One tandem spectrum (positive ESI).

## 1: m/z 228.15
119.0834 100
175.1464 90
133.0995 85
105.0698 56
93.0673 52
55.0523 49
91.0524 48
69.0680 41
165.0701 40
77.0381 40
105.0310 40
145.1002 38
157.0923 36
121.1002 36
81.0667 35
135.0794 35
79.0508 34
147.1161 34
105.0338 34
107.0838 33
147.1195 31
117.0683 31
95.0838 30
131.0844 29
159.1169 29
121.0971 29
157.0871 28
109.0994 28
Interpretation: Small ions: 159.1169 C12H15+, 121.0971 C4H13N2O2+, 105.0698 C8H9+. Formula: undetermined. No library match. It comes off at 795 s.

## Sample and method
Species named by the depositors: Water
This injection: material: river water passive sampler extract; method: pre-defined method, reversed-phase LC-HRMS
Keywords: Network
